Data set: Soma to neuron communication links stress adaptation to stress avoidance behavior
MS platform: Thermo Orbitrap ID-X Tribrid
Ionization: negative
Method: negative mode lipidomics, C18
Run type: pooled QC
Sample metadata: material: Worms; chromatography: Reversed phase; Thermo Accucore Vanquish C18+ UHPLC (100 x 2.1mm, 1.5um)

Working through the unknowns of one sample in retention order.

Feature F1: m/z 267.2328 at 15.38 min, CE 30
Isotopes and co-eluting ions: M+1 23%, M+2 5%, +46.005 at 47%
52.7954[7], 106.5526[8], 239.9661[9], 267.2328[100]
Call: Ion formula probably C17H31O2-. A better scan would help confirm this.

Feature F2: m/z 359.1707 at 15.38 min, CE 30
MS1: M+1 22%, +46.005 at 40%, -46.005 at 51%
59.0139[100] "C2H3O2-", 65.5726[12], 76.5744[11], 82.8919[11], 293.6299[13]
Call: The ion is C17H27O8-. A better scan would help confirm this. Confidence 0.96.

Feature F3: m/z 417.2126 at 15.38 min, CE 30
59.0138[100] "C2H3O2-", 77.7637[12], 87.0091[12] "C3H3O3-", 90.2659[9], 119.5615[11], 163.6980[8], 166.9408[10]
Call: The ion is C20H33O9-. Confidence 0.91. The spectrum may be mixed.

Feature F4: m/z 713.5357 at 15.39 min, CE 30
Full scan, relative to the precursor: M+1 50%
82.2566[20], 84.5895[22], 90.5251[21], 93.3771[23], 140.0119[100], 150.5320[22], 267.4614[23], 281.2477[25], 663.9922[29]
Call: Ion formula probably C44H73O7-. A better scan would help confirm this. Some main peaks are unassigned, so the spectrum may be mixed.

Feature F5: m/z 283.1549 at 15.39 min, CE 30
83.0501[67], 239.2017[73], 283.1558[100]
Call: Ion formula probably C15H23O5-. A better scan would help confirm this. The spectrum may be mixed.

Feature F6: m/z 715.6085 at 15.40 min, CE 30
78.9588[18], 140.0117[100] "C6H4O4-•", 253.2160[4], 295.6740[4], 326.9270[4], 538.8248[4]
Call: Ion C42H83O8-, likely [M+CH3COO]- of C40H80O6; structure open. A better scan would help confirm this. Confidence 0.70. The spectrum may be mixed.

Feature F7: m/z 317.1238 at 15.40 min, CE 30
57.0345[18] "C3H5O-", 59.0138[100] "C2H3O2-", 70.9896[15], 80.9690[15], 87.0088[33] "C3H3O3-", 87.0458[18] "C4H7O2-", 99.0453[48] "C5H7O2-", 113.0606[26] "C6H9O2-", 129.0560[18] "C6H9O3-", 143.0709[21] "C7H11O3-", 213.2459[13], 257.1029[13] "C12H17O6- (C2H4O2 lost)", 257.1374[21]
Call: Ion formula probably C14H21O8-. Confidence 0.57. The spectrum may be mixed.

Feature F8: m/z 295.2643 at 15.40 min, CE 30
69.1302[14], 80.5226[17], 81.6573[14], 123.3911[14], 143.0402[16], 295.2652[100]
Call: The ion is C19H35O2-. May be an in-source fragment. The spectrum may be mixed.

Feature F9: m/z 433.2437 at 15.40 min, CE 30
57.0343[19] "C3H5O-", 59.0139[100] "C2H3O2-", 87.0089[20] "C3H3O3-", 143.0718[18] "C7H11O3-", 244.9769[30]
Call: Ion formula probably C21H37O9-. A better scan would help confirm this. Confidence 0.69. The spectrum may be mixed.

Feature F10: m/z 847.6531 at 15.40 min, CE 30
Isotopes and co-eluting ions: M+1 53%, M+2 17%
168.0431[43] "C4H11NO4P-", 281.2485[10] "C18H33O2-", 282.2519[6], 283.2641[7] "C18H35O2-", 284.2676[4], 773.6163[100] "C43H86N2O7P- (C3H6O2 lost)", 774.6202[16]
Call: Probably SM 39:1;O3, C44H89N2O7P, as [M+CH3COO]-. Confidence 0.89.

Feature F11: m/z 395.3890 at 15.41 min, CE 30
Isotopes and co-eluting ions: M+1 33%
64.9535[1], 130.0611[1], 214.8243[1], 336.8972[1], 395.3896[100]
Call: Ion formula probably C26H51O2-. A better scan would help confirm this.

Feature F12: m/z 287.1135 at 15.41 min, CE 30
59.0138[100] "C2H3O2-", 75.1000[4], 87.0087[5] "C3H3O3-", 110.8663[5], 203.9738[12], 227.9731[21], 287.1156[8] "precursor"
Call: Ion formula probably C13H19O7-. Confidence 0.56. The spectrum may be mixed.

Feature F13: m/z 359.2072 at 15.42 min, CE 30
57.0344[13] "C3H5O-", 59.0139[100] "C2H3O2-", 97.0666[12] "C6H9O-", 135.8336[9], 290.8227[9]
Call: Ion formula probably C18H31O7-. Confidence 0.89. The spectrum may be mixed.

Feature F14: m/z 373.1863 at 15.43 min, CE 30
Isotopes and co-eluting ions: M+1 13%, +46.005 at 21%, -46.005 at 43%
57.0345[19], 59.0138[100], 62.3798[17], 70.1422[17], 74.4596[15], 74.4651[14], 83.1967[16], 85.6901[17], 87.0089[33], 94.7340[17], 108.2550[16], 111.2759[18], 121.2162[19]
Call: The ion is C18H29O8-. Some main peaks are unassigned, so the spectrum may be mixed.

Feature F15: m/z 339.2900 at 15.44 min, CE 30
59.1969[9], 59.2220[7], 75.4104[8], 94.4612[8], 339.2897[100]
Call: Ion formula probably C21H39O3-. A better scan would help confirm this. The spectrum may be mixed.

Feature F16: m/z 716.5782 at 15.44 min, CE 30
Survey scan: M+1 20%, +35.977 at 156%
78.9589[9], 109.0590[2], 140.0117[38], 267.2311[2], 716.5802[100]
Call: Tentatively the lipid PE-Cer 38:1;O2 (C40H81N2O6P, [M-H]-). What was isolated is the M+1 isotope of that ion. Confidence 0.67.

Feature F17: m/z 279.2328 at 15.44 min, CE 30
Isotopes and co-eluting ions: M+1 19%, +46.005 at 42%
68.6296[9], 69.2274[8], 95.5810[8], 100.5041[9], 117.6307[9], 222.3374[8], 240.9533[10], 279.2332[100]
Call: Ion formula probably C18H31O2-. May be an in-source fragment.

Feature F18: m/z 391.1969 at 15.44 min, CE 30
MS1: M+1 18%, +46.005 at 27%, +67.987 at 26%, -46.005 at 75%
59.0138[100] "C2H3O2-", 62.9102[17], 71.9846[18], 113.0607[21] "C6H9O2-"
Call: Ion formula probably C18H31O9-. Confidence 0.84.

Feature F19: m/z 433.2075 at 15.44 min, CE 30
57.0347[19] "C3H5O-", 59.0138[100] "C2H3O2-", 82.9975[21], 87.0086[51] "C3H3O3-", 94.9710[19], 97.0656[32] "C6H9O-", 113.0614[29] "C6H9O2-", 118.1121[18], 143.0717[34] "C7H11O3-", 244.9771[33], 257.1406[21], 262.0986[19]
Call: Ion formula probably C20H33O10-. A better scan would help confirm this. Confidence 0.85. The spectrum may be mixed.

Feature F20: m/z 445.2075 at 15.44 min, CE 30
59.0138[100] "C2H3O2-", 62.8832[25], 78.3961[21], 87.0087[36] "C3H3O3-", 113.0610[27] "C6H9O2-"
Call: Ion formula probably C21H33O10-. Confidence 0.57. The spectrum may be mixed.

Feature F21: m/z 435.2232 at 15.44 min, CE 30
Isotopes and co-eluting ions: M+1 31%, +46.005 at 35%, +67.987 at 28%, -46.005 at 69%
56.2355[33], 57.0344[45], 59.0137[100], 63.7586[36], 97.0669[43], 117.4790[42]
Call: The ion is C20H35O10-. A better scan would help confirm this.

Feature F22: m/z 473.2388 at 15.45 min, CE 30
59.0138[100] "C2H3O2-", 87.0091[17] "C3H3O3-", 99.0458[16] "C5H7O2-", 112.9861[14], 143.0714[20] "C7H11O3-", 195.1735[15]
Call: Ion formula probably C23H37O10-. A better scan would help confirm this. Confidence 0.84. The spectrum may be mixed.

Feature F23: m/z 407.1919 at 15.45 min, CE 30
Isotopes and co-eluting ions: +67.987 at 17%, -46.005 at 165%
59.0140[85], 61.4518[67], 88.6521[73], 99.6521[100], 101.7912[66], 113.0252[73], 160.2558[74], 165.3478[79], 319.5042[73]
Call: Ion formula probably C18H31O10-. This ion alone may not settle the call. Some main peaks are unassigned, so the spectrum may be mixed.

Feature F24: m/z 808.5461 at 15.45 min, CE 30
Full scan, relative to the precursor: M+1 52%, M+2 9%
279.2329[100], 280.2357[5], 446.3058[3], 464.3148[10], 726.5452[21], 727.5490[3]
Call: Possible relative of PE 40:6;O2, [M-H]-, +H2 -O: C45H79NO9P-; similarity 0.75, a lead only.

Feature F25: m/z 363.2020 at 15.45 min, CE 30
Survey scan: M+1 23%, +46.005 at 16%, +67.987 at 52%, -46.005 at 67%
58.9130[27], 59.0139[100] "C2H3O2-", 73.0290[33] "C3H5O2-", 80.0280[34], 99.0458[35] "C5H7O2-", 126.1558[29]
Call: The ion is C17H31O8-. A better scan would help confirm this. Confidence 0.92.

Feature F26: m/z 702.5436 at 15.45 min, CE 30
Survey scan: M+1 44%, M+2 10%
253.2173[100] "C16H29O2-", 254.2206[5], 448.3195[4] "C23H47NO5P-", 466.3301[9] "C23H49NO6P-", 702.5446[14] "precursor"
Call: Ion C39H77NO7P-, likely [M-H]- of C39H78NO7P; structure open. Class: Glycerophospholipids. Confidence 0.99.

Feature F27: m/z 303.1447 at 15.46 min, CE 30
59.0137[100] "C2H3O2-", 87.0090[19] "C3H3O3-", 125.9972[15], 241.8672[20]
Call: Ion formula probably C14H23O7-. Confidence 0.87. The spectrum may be mixed.

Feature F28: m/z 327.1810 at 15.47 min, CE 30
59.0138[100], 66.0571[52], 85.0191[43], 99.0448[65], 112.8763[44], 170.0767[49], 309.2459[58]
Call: Ion formula probably C17H27O6-. The spectrum may be mixed.

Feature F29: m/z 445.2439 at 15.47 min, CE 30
56.9882[18], 59.0140[100] "C2H3O2-", 163.9929[18], 285.2633[24], 445.2451[25] "precursor"
Call: Ion formula probably C22H37O9-. A better scan would help confirm this. Confidence 0.86. The spectrum may be mixed.
